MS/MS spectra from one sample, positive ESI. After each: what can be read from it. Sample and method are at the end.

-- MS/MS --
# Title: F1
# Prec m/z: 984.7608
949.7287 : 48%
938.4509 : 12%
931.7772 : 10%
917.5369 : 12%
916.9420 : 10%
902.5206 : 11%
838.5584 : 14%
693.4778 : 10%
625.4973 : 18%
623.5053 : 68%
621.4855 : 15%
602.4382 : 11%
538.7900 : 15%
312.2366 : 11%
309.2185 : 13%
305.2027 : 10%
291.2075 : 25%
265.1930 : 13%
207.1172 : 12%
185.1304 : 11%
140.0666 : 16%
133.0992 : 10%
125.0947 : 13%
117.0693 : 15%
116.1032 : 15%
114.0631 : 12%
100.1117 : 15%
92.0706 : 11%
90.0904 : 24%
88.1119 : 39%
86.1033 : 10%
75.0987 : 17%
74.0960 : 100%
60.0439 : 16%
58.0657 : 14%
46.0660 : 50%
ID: Mass differences fit H2O + NH3 to 949.7287. Fragments with one fitting formula: 117.0693 C9H9+, 100.1117 C6H14N+, 92.0706 C3H10NO2+, 88.1119 C5H14N+, 74.0960 C4H12N+, 60.0439 C2H6NO+, 58.0657 C3H8N+.

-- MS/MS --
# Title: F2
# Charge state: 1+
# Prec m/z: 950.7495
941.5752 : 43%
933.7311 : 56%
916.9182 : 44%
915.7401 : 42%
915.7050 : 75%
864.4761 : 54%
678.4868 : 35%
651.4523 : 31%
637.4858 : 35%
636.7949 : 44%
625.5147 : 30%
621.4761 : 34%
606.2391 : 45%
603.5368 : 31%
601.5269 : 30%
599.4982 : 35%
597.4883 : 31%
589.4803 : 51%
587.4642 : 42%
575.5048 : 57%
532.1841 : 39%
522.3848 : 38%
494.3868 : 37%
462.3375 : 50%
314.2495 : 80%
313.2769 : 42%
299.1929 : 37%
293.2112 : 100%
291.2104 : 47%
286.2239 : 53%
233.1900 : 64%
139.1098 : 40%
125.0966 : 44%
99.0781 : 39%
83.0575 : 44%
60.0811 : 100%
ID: Fragments with one fitting formula: 125.0966 C8H13O+, 60.0811 C3H10N+.

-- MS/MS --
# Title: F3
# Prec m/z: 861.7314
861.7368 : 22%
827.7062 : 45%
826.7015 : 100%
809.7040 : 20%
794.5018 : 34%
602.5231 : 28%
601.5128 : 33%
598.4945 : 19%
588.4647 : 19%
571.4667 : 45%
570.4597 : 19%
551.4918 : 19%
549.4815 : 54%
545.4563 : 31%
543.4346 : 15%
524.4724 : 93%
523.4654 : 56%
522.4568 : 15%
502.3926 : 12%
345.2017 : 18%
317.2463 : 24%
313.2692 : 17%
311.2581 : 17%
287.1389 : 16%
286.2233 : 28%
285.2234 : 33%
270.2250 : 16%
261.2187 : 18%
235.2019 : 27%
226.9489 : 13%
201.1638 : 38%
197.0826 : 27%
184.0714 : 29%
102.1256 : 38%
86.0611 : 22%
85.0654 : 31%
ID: Best ion formula, uncertain: C57H97O5+.

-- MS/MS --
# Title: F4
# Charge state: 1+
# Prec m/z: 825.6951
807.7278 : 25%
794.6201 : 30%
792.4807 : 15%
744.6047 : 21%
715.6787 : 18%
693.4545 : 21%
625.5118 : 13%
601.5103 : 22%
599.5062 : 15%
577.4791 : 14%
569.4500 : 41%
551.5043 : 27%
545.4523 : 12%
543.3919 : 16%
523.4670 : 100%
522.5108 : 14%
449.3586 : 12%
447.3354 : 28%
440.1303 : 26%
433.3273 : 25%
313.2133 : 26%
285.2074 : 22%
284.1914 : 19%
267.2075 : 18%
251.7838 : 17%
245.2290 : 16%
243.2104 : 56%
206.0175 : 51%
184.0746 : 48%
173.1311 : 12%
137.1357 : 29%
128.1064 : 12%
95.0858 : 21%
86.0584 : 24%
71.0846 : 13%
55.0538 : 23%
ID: Fragments with one fitting formula: 95.0858 C7H11+, 71.0846 C5H11+, 55.0538 C4H7+.

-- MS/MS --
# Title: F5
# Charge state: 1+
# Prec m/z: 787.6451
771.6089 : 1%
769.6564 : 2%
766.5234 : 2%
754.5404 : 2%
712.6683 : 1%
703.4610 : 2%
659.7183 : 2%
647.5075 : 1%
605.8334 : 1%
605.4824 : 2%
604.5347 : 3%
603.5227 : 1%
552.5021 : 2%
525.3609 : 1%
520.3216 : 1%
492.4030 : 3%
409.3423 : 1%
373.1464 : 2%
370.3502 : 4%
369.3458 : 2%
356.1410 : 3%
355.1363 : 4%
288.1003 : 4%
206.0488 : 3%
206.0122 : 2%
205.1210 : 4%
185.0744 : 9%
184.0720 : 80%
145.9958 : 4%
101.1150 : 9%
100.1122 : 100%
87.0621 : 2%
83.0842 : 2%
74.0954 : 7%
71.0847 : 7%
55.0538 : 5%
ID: Fragments with one fitting formula: 100.1122 C6H14N+, 71.0847 C5H11+.

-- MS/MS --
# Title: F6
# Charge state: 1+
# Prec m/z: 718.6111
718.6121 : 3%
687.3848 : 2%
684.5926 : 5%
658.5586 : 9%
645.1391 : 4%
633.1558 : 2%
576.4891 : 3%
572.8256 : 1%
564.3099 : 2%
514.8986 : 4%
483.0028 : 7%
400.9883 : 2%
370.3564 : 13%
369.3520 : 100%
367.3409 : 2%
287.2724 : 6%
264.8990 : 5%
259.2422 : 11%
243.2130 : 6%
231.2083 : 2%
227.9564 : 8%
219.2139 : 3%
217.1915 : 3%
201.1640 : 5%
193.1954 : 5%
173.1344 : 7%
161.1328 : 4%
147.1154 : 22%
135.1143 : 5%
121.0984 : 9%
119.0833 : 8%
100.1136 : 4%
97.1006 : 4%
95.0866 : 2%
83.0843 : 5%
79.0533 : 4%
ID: Best ion formula, uncertain: C48H80NO3+. Confidence 0.57.
Peak formulas, by exact mass: 193.1954 = C14H25+; 201.1640 = C15H21+; 259.2422 = C19H31+; 287.2724 = C21H35+; 369.3520 = C27H45+; 718.6121 = C48H80NO3+ (precursor)

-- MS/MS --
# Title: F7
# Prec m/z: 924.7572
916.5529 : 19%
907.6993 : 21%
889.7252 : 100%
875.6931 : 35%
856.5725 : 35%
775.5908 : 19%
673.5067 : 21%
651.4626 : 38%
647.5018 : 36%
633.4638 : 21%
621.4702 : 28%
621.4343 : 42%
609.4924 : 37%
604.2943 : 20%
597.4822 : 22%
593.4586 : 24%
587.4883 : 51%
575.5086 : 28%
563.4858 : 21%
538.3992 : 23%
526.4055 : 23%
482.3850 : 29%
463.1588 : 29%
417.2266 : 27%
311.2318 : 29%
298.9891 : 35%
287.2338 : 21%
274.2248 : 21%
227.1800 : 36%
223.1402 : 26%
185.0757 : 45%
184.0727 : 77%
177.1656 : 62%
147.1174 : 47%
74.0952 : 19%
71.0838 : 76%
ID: Fragments with one fitting formula: 147.1174 C11H15+.

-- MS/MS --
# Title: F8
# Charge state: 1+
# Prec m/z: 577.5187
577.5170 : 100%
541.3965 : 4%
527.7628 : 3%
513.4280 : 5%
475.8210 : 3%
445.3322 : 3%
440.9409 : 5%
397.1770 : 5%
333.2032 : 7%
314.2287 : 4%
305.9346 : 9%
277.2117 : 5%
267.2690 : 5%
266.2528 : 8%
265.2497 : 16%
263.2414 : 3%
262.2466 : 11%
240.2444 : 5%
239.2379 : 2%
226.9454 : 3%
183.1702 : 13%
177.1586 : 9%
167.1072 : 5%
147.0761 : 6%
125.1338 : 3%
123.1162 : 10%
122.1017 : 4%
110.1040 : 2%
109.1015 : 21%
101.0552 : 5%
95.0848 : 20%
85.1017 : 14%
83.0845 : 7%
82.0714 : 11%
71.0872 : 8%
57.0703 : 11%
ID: Best ion formula, uncertain: C37H69O4+.

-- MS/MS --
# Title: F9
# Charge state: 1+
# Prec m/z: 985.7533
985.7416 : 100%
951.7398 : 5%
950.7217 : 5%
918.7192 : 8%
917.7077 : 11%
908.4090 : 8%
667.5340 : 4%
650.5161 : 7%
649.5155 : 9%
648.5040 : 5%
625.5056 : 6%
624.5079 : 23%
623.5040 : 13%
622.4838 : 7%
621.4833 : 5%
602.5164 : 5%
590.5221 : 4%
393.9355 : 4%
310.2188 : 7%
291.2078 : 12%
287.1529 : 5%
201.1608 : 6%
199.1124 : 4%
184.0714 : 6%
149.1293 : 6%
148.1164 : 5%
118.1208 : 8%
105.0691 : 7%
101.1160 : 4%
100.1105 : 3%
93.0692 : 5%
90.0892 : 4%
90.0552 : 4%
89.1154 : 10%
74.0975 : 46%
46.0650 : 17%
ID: Fragments with one fitting formula: 105.0691 C8H9+, 93.0692 C7H9+, 90.0552 C3H8NO2+, 46.0650 C2H8N+.

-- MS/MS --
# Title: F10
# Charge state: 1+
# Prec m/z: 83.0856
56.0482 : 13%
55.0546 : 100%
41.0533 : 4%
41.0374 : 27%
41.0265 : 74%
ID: The ion is C6H11+. This scan alone may not settle the call.

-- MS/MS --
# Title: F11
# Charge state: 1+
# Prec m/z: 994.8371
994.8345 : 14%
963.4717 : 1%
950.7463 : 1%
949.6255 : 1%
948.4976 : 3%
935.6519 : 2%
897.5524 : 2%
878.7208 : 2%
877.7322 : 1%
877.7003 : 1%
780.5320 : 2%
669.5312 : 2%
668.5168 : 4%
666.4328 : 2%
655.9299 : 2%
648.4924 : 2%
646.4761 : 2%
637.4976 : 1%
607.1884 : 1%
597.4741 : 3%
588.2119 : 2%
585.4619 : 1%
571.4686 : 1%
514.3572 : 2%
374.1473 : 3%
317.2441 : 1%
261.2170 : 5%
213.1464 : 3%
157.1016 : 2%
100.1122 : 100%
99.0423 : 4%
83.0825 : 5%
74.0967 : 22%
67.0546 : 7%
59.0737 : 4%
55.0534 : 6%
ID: Fragments with one fitting formula: 100.1122 C6H14N+, 74.0967 C4H12N+, 67.0546 C5H7+, 55.0534 C4H7+.

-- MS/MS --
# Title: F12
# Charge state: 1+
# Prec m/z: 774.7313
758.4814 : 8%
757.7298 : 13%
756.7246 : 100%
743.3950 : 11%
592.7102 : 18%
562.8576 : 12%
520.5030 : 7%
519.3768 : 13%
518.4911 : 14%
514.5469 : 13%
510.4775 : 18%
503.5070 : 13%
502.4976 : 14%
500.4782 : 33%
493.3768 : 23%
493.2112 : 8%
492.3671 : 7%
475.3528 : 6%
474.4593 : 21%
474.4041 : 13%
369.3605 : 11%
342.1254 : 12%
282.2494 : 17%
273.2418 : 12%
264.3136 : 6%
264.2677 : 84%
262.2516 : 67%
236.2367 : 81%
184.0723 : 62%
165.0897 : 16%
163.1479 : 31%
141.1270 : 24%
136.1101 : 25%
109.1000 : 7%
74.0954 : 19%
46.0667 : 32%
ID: Mass differences fit H2O to 756.7246. Fragments with one fitting formula: 163.1479 C12H19+.

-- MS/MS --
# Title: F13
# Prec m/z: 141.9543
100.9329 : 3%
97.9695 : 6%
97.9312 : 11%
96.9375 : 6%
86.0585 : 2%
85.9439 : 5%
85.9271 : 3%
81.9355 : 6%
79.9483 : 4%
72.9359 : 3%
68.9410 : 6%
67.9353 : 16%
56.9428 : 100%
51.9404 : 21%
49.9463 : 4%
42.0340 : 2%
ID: Reads as inorganic or metal-containing ion. Confidence 0.80.

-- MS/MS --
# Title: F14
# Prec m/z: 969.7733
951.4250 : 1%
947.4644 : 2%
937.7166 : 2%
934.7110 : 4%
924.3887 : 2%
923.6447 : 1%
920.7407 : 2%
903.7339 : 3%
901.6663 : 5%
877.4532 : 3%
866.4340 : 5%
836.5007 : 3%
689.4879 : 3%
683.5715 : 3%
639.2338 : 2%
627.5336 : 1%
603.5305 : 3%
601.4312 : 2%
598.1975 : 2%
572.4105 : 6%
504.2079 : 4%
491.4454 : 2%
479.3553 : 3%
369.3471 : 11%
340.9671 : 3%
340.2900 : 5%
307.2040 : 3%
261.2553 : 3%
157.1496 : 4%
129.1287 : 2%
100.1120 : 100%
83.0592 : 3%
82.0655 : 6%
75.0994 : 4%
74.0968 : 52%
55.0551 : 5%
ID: Fragments with one fitting formula: 100.1120 C6H14N+, 82.0655 C5H8N+, 74.0968 C4H12N+.

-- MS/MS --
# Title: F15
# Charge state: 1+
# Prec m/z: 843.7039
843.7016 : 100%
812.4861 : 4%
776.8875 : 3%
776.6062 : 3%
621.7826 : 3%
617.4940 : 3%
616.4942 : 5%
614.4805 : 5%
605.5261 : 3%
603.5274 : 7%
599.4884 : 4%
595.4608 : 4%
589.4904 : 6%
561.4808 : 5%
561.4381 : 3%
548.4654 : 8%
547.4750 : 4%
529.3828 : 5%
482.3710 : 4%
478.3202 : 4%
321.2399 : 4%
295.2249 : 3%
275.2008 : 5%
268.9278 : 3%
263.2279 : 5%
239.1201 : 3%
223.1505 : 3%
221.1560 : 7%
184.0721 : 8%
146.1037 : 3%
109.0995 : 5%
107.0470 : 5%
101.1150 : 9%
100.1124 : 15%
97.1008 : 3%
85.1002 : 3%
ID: Fragments with one fitting formula: 100.1124 C6H14N+, 97.1008 C7H13+.

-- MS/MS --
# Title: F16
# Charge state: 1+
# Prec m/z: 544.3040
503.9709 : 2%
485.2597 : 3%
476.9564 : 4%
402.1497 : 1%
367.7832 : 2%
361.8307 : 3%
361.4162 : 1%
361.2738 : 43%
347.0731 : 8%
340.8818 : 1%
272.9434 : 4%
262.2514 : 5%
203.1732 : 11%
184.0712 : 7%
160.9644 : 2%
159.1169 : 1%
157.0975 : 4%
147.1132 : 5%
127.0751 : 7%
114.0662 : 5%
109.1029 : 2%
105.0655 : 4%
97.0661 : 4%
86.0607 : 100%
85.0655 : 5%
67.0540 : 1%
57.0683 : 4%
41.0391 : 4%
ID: Fragments with one fitting formula: 127.0751 C7H11O2+, 86.0607 C4H8NO+.

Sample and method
Organism: Homo sapiens
Mass spectrometer: 6545 Q-TOF LC/MS
Project: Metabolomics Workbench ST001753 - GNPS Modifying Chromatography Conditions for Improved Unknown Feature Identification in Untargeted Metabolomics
